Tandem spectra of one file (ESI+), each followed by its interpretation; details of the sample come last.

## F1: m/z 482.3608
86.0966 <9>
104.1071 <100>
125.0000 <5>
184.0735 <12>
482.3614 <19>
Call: Probably LPC O-16:0, C24H52NO6P, as [M+H]+. Confidence 0.84. It comes off at 611 s.
Peak formulas, by exact mass: 86.0966 C5H12N+; 104.1071 C5H14NO+; 125.0000 C2H6O4P+; 184.0735 C5H15NO4P+; 482.3614 C24H53NO6P+ (precursor)

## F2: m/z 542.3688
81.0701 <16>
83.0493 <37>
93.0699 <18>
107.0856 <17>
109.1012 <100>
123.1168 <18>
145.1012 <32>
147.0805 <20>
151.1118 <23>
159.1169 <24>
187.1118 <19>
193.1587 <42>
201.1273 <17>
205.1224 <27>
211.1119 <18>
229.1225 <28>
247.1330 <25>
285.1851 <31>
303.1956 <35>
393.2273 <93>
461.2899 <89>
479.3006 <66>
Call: Likely formula C29H48O8 ([M+NH4]+, ion C29H52NO8+). Confidence 0.88. It comes off at 611 s.
Peak formulas, by exact mass: 81.0701 C6H9+; 83.0493 C5H7O+; 93.0699 C7H9+; 107.0856 C8H11+; 109.1012 C8H13+; 123.1168 C9H15+; 145.1012 C11H13+; 147.0805 C10H11O+; 151.1118 C10H15O+; 159.1169 C12H15+; 187.1118 C13H15O+; 193.1587 C13H21O+; 201.1273 C14H17O+; 205.1224 C13H17O2+; 211.1119 C15H15O+; 229.1225 C15H17O2+; 247.1330 C15H19O3+; 285.1851 C19H25O2+; 461.2899 C27H41O6+ loss of C2H11NO2; 479.3006 C27H43O7+ loss of C2H9NO

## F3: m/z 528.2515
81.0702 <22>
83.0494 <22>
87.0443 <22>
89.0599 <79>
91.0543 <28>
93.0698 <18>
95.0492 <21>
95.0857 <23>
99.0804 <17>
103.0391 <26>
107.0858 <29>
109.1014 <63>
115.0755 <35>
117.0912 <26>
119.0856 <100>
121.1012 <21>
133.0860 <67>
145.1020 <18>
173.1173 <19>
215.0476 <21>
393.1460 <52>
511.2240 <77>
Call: Tentative composition C29H39NO6P+. A better scan would help confirm this. Confidence 0.74. It comes off at 606 s.
Peak formulas, by exact mass: 81.0702 C6H9+; 83.0494 C5H7O+; 87.0443 C4H7O2+; 91.0543 C7H7+; 93.0698 C7H9+; 95.0492 C6H7O+; 95.0857 C7H11+; 99.0804 C6H11O+; 103.0391 C4H7O3+; 107.0858 C8H11+; 109.1014 C8H13+; 115.0755 C6H11O2+; 117.0912 C6H13O2+; 119.0856 C9H11+; 121.1012 C9H13+; 145.1020 C11H13+; 173.1173 C9H17O3+; 215.0476 C9H12O4P+; 393.1460 C20H26O6P+ loss of C9H13N; 511.2240 C29H36O6P+ loss of NH3

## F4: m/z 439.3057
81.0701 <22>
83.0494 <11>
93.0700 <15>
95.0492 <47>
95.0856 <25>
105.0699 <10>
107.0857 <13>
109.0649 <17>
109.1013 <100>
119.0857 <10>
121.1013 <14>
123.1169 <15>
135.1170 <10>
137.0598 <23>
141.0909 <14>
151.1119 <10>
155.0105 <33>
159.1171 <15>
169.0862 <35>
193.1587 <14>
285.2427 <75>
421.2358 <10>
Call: Likely formula C25H42O6 ([M+H]+, ion C25H43O6+). A better scan would help confirm this. Confidence 0.89. It comes off at 610 s.
Peak formulas, by exact mass: 81.0701 C6H9+; 83.0494 C5H7O+; 93.0700 C7H9+; 95.0492 C6H7O+; 95.0856 C7H11+; 105.0699 C8H9+; 107.0857 C8H11+; 109.0649 C7H9O+; 109.1013 C8H13+; 119.0857 C9H11+; 121.1013 C9H13+; 123.1169 C9H15+; 135.1170 C10H15+; 137.0598 C8H9O2+; 141.0909 C8H13O2+; 151.1119 C10H15O+; 159.1171 C12H15+; 169.0862 C9H13O3+; 193.1587 C13H21O+; 285.2427 C17H33O3+ loss of C8H10O3

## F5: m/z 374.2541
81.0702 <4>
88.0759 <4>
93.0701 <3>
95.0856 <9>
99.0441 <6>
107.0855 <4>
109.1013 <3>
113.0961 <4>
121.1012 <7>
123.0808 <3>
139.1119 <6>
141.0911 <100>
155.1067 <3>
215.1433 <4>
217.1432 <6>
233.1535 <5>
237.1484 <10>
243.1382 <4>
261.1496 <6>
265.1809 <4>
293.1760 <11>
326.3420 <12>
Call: Tentative composition C19H36NO6+. Confidence 0.66. It comes off at 610 s.
Peak formulas, by exact mass: 81.0702 C6H9+; 95.0856 C7H11+; 99.0441 C5H7O2+; 121.1012 C9H13+; 139.1119 C9H15O+; 141.0911 C8H13O2+; 217.1432 C11H21O4+ loss of C8H15NO2; 243.1382 C16H19O2+ loss of C3H17NO4; 261.1496 C16H21O3+ loss of C3H15NO3; 265.1809 C16H25O3+ loss of C3H11NO3; 293.1760 C17H25O4+ loss of C2H11NO2

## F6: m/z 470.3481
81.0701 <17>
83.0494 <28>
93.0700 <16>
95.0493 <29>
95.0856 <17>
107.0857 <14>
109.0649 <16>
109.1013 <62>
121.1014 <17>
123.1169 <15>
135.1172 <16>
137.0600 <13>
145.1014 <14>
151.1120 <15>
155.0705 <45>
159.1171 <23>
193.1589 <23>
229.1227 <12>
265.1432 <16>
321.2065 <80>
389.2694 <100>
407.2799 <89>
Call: Tentative composition C26H48NO6+. Confidence 0.75. It comes off at 608 s.
Peak formulas, by exact mass: 81.0701 C6H9+; 83.0494 C5H7O+; 93.0700 C7H9+; 95.0493 C6H7O+; 95.0856 C7H11+; 107.0857 C8H11+; 109.0649 C7H9O+; 109.1013 C8H13+; 121.1014 C9H13+; 123.1169 C9H15+; 135.1172 C10H15+; 137.0600 C8H9O2+; 145.1014 C11H13+; 151.1120 C10H15O+; 155.0705 C8H11O3+; 159.1171 C12H15+; 193.1589 C13H21O+; 229.1227 C15H17O2+; 389.2694 C24H37O4+ loss of C2H11NO2; 407.2799 C24H39O5+ loss of C2H9NO

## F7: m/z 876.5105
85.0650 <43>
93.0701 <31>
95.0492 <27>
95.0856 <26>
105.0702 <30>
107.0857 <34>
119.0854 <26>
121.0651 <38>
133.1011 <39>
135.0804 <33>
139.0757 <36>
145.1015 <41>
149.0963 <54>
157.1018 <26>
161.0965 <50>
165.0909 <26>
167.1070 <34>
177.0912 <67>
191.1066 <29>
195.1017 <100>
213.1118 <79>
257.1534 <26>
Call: [M+NH4]+ of C47H70O14; a weak lead is CC1=CC(C)CC2(C)CCC(O2)C23CCC(C)(CC(O2)C2OC(C)(CC2=O)C2OC4(CCCC(O4)C(C)C(=O)OC4CC(C5(O)OCCC(C)C5O)OC4C=C1)CCC2O)O3 or something close to it. Confidence 0.51. It comes off at 609 s.
Peak formulas, by exact mass: 85.0650 C5H9O+; 93.0701 C7H9+; 95.0492 C6H7O+; 95.0856 C7H11+; 105.0702 C8H9+; 107.0857 C8H11+; 119.0854 C9H11+; 121.0651 C8H9O+; 133.1011 C10H13+; 135.0804 C9H11O+; 139.0757 C8H11O2+; 145.1015 C11H13+; 149.0963 C10H13O+; 157.1018 C12H13+; 161.0965 C11H13O+; 165.0909 C10H13O2+; 167.1070 C10H15O2+; 177.0912 C11H13O2+; 191.1066 C12H15O2+; 195.1017 C11H15O3+; 213.1118 C11H17O4+; 257.1534 C17H21O2+

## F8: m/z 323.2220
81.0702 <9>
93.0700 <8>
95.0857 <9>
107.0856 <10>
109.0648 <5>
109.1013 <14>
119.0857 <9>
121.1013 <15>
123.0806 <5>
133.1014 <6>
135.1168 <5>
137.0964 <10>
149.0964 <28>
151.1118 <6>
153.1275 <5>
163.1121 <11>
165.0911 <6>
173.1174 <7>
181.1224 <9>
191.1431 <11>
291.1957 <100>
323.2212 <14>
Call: Tentatively the lipid FA 18:4;O2 methyl ester (C19H30O4, [M+H]+). Confidence 0.55. It comes off at 605 s.
Peak formulas, by exact mass: 81.0702 C6H9+; 93.0700 C7H9+; 95.0857 C7H11+; 107.0856 C8H11+; 109.0648 C7H9O+; 109.1013 C8H13+; 119.0857 C9H11+; 121.1013 C9H13+; 123.0806 C8H11O+; 133.1014 C10H13+ loss of C9H18O4; 135.1168 C10H15+ loss of C9H16O4; 137.0964 C9H13O+ loss of C10H18O3; 149.0964 C10H13O+ loss of C9H18O3; 151.1118 C10H15O+ loss of C9H16O3; 153.1275 C10H17O+ loss of C9H14O3; 163.1121 C11H15O+ loss of C8H16O3; 165.0911 C10H13O2+ loss of C9H18O2; 173.1174 C9H17O3+ loss of C10H14O; 181.1224 C11H17O2+ loss of C8H14O2; 191.1431 C13H19O+ loss of C6H12O3; 291.1957 C18H27O3+ loss of CH4O; 323.2212 C19H31O4+ (precursor)

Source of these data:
Source given for the study: Ocean Environmental Samples
Instrument: Q Exactive
Study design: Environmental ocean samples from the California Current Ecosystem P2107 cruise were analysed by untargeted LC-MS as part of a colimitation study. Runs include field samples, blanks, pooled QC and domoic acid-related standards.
Sample: method: Q Exactive
Data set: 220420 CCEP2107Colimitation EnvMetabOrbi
Tags: Ocean
